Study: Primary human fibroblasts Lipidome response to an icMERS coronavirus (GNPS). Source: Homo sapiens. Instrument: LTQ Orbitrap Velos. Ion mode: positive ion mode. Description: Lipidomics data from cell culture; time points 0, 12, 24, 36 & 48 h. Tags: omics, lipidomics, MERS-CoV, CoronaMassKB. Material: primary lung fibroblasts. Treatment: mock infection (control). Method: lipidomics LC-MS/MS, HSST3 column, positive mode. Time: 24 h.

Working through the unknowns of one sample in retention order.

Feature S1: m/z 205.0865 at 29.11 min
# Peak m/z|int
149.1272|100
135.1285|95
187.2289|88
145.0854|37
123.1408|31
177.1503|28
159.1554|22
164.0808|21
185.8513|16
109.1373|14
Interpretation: Ion formula C12H13O3+; adduct and structure open. A better scan would help confirm this. Much of the strong signal is not assigned to this ion.

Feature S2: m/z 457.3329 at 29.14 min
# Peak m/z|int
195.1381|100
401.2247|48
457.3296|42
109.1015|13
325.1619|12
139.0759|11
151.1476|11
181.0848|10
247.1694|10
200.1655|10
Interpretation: Tentative composition C29H45O4+. A better scan would help confirm this. Estimated probability 0.67.
Peak assignments: 457.3296 precursor | 247.1694 C16H23O2+ | 195.1381 C12H19O2+ | 181.0848 C10H13O3+ | 151.1476 C11H19+ | 139.0759 C8H11O2+ | 109.1015 C8H13+

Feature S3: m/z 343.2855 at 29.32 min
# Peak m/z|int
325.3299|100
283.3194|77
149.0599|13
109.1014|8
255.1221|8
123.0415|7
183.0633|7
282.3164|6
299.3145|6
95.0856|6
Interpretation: Small ions: 109.1014 C8H13+, 95.0856 C7H11+.

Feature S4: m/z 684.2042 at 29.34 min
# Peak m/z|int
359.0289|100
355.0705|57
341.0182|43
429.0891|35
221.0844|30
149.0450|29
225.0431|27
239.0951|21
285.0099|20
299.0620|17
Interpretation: Reads as siloxane background ion. Estimated probability 0.95.

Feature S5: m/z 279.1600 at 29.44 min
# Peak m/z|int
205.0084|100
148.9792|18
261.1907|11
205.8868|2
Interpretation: Ion formula C16H23O4+; adduct and structure open. A better scan would help confirm this. Much of the strong signal is not assigned to this ion.

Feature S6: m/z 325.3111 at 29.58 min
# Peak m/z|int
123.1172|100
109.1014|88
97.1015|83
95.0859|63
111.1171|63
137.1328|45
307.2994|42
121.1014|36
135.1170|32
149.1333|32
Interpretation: Likely formula C21H40O2 ([M+H]+, ion C21H41O2+). Estimated probability 0.89.
Peak assignments: 307.2994 C21H39O+ (H2O lost) | 149.1333 C11H17+ | 137.1328 C10H17+ | 135.1170 C10H15+ | 123.1172 C9H15+ | 121.1014 C9H13+ | 111.1171 C8H15+ | 109.1014 C8H13+ | 97.1015 C7H13+ | 95.0859 C7H11+

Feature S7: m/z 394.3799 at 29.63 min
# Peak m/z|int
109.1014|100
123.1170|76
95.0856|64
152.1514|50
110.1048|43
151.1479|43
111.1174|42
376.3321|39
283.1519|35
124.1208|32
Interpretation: Formula candidates: C24H48N3O+ 0.12. Small ions: 123.1170 C9H15+, 111.1174 C8H15+, 109.1014 C8H13+, 95.0856 C7H11+.

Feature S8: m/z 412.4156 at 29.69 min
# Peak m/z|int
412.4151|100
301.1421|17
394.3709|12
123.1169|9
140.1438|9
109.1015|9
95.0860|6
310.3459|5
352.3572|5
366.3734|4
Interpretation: Ion formula C26H54NO2+; adduct and structure open. A better scan would help confirm this. Estimated probability 0.93.
Peak assignments: 412.4151 precursor | 366.3734 C24H48NO+ (C2H6O lost) | 352.3572 C23H46NO+ (C3H8O lost) | 310.3459 C21H44N+ | 123.1169 C9H15+ | 109.1015 C8H13+ | 95.0860 C7H11+

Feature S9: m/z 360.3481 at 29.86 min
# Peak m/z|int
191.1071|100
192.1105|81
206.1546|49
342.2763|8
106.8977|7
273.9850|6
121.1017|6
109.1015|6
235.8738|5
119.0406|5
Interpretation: Tentative composition C21H46NO3+.

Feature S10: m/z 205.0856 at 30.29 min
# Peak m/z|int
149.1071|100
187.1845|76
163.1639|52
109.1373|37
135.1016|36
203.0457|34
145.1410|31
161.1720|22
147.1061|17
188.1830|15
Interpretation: Ion formula C12H13O3+; adduct and structure open. A better scan would help confirm this. Much of the strong signal is not assigned to this ion.

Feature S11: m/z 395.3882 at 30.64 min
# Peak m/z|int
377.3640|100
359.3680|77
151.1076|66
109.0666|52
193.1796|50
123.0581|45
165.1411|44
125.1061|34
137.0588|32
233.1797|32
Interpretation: Ion formula C26H51O2+; adduct and structure open. A better scan would help confirm this. Much of the strong signal is not assigned to this ion.

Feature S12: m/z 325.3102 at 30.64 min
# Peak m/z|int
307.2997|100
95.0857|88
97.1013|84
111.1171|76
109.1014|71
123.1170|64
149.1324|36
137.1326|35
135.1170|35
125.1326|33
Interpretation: Likely formula C21H40O2 ([M+H]+, ion C21H41O2+). Class: Fatty Acyls. Estimated probability 0.92.
Peak assignments: 307.2997 C21H39O+ (H2O lost) | 149.1324 C11H17+ | 137.1326 C10H17+ | 135.1170 C10H15+ | 125.1326 C9H17+ | 123.1170 C9H15+ | 111.1171 C8H15+ | 109.1014 C8H13+ | 97.1013 C7H13+ | 95.0857 C7H11+

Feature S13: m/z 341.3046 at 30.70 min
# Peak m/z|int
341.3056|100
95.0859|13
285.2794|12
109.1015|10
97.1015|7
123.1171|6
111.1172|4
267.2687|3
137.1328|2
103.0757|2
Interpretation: Likely formula C21H40O3 ([M+H]+, ion C21H41O3+). Estimated probability 0.71.
Peak assignments: 341.3056 precursor | 285.2794 C18H37O2+ (C3H4O lost) | 267.2687 C18H35O+ (C3H6O2 lost) | 137.1328 C10H17+ | 123.1171 C9H15+ | 111.1172 C8H15+ | 109.1015 C8H13+ | 103.0757 C5H11O2+ | 97.1015 C7H13+ | 95.0859 C7H11+

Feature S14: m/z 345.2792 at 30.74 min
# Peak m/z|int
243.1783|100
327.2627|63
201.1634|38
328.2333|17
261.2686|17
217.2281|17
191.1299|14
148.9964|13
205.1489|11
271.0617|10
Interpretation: Tentative composition C23H37O2+. Much of the strong signal is not assigned to this ion.

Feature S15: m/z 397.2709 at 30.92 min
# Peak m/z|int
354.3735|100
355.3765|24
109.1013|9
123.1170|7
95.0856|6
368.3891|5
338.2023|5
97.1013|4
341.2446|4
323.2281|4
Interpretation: Small ions: 123.1170 C9H15+, 109.1013 C8H13+, 95.0856 C7H11+.

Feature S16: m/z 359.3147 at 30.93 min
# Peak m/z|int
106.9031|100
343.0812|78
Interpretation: Ion formula C21H43O4+; adduct and structure open. A better scan would help confirm this.

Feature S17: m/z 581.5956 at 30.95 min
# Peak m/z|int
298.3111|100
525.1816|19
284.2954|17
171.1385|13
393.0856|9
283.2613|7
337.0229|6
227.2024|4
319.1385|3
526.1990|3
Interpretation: Formula candidates: C37H77N2O2+ 0.27.

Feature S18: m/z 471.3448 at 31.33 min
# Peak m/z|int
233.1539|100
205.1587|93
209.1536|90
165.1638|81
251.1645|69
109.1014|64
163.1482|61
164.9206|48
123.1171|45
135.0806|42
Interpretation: Likely formula C30H46O4 ([M+H]+, ion C30H47O4+). Estimated probability 0.81.
Peak assignments: 251.1645 C15H23O3+ | 233.1539 C15H21O2+ | 209.1536 C13H21O2+ | 205.1587 C14H21O+ | 165.1638 C12H21+ | 163.1482 C12H19+ | 135.0806 C9H11O+ | 123.1171 C9H15+ | 109.1014 C8H13+

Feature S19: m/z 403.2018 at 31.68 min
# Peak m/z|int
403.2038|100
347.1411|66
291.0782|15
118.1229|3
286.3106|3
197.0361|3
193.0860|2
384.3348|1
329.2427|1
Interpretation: Tentative composition C23H32O4P+. Estimated probability 0.67.
Peak assignments: 403.2038 precursor | 347.1411 C19H24O4P+ (C4H8 lost) | 291.0782 C15H16O4P+ | 197.0361 C9H10O3P+
Ranked candidates for C23H31O4P [M+H]+: Cc1cc2c(c(C(C)(C)C)c1)OP(=O)(O)Oc1c(cc(C)cc1C(C)(C)C)C2 (0.46) | none of these (0.54)

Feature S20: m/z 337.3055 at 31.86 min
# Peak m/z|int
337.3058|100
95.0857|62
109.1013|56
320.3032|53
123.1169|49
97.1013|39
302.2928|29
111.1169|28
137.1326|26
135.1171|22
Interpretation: Small ions: 137.1326 C10H17+, 135.1171 C10H15+, 123.1169 C9H15+, 111.1169 C8H15+, 109.1013 C8H13+, 97.1013 C7H13+, 95.0857 C7H11+.

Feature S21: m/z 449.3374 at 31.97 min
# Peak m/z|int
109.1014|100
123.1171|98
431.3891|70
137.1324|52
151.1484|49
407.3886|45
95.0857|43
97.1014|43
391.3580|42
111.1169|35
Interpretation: Small ions: 151.1484 C11H19+, 123.1171 C9H15+, 111.1169 C8H15+, 109.1014 C8H13+, 97.1014 C7H13+, 95.0857 C7H11+.

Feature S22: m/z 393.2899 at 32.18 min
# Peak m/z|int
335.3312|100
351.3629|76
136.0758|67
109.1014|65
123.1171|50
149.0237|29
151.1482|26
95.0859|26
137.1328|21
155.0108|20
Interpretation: Small ions: 151.1482 C11H19+, 137.1328 C10H17+, 123.1171 C9H15+, 109.1014 C8H13+, 95.0859 C7H11+.

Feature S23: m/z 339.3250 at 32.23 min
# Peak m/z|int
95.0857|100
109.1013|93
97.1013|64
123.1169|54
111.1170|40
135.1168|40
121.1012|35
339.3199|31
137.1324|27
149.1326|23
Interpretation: Tentatively the lipid FA 22:1 (C22H42O2, [M+H]+). A better scan would help confirm this. Estimated probability 0.52.
Peak assignments: 149.1326 C11H17+ | 137.1324 C10H17+ | 135.1168 C10H15+ | 123.1169 C9H15+ | 121.1012 C9H13+ | 111.1170 C8H15+ | 109.1013 C8H13+ | 97.1013 C7H13+ | 95.0857 C7H11+

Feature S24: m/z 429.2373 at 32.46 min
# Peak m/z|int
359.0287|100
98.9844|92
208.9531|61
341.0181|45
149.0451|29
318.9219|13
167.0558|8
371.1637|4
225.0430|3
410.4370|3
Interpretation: Reads as siloxane background ion. A better scan would help confirm this. Estimated probability 0.91.

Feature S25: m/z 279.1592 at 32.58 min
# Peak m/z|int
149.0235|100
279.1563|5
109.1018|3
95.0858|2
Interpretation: Tentatively Dibutyl phthalate, CCCCOC(=O)c1ccccc1C(=O)OCCCC or a related isomer (C16H22O4, [M+H]+). Class: Benzene and substituted derivatives. Estimated probability 0.52.
Peak assignments: 279.1563 precursor | 149.0235 C8H5O3+
Ranked candidates for C16H22O4 [M+H]+: Dibutyl phthalate, CCCCOC(=O)c1ccccc1C(=O)OCCCC (0.52) | Diisobutyl phthalate, CC(C)COC(=O)c1ccccc1C(=O)OCC(C)C (0.07) | MEHP, CCCCC(CC)COC(=O)c1ccccc1C(=O)O (0.05) | none of these (0.36)

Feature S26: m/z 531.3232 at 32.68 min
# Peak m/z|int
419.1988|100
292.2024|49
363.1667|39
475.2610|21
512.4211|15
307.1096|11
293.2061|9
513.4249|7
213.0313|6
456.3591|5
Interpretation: Tentative composition C31H48O5P+. Estimated probability 0.62.
Peak assignments: 475.2610 C27H40O5P+ (C4H8 lost) | 419.1988 C23H32O5P+ | 307.1096 C16H20O4P+ | 213.0313 C9H10O4P+

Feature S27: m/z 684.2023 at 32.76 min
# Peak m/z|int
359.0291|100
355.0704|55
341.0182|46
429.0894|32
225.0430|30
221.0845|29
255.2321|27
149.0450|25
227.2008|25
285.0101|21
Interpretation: Reads as siloxane background ion. Estimated probability 0.95.

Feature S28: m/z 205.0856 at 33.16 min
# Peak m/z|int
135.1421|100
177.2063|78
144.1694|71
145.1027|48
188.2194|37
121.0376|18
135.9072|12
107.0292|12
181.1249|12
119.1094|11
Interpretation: Ion formula C12H13O3+; adduct and structure open. A better scan would help confirm this. Much of the strong signal is not assigned to this ion.

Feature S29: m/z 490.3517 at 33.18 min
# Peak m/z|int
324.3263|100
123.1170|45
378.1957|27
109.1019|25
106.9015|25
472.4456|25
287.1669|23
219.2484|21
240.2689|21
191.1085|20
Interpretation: Formula candidates: C29H48NO5+ 0.22. Small ions: 123.1170 C9H15+, 109.1019 C8H13+.

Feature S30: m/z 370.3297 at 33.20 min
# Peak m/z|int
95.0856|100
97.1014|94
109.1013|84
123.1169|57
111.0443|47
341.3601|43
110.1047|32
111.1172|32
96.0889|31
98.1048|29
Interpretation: Tentative composition C22H44NO3+. Estimated probability 0.70.
Peak assignments: 123.1169 C9H15+ | 111.1172 C8H15+ | 111.0443 C6H7O2+ | 109.1013 C8H13+ | 97.1014 C7H13+ | 95.0856 C7H11+

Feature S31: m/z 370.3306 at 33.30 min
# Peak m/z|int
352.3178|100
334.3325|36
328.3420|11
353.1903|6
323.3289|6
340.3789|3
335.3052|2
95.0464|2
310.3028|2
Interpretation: Ion formula C22H44NO3+; adduct and structure open. A better scan would help confirm this.

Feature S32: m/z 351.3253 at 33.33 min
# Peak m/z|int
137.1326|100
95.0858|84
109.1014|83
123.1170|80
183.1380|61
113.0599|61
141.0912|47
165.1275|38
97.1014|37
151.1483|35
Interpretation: Ion formula C23H43O2+; adduct and structure open. A better scan would help confirm this. Estimated probability 0.93.
Peak assignments: 183.1380 C11H19O2+ | 165.1275 C11H17O+ | 151.1483 C11H19+ | 141.0912 C8H13O2+ | 137.1326 C10H17+ | 123.1170 C9H15+ | 113.0599 C6H9O2+ | 109.1014 C8H13+ | 97.1014 C7H13+ | 95.0858 C7H11+

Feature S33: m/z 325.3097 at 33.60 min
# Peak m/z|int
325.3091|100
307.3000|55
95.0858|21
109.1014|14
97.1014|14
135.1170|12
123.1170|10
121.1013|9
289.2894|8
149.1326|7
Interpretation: Likely formula C21H40O2 ([M+H]+, ion C21H41O2+). Class: Fatty Acyls. Estimated probability 0.94.
Peak assignments: 325.3091 precursor | 307.3000 C21H39O+ (H2O lost) | 289.2894 C21H37+ (2 H2O lost) | 149.1326 C11H17+ | 135.1170 C10H15+ | 123.1170 C9H15+ | 121.1013 C9H13+ | 109.1014 C8H13+ | 97.1014 C7H13+ | 95.0858 C7H11+

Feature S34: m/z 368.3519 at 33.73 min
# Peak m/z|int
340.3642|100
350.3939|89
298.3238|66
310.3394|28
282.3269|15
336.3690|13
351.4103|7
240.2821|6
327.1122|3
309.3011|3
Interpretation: Tentative composition C23H46NO2+. Much of the strong signal is not assigned to this ion.
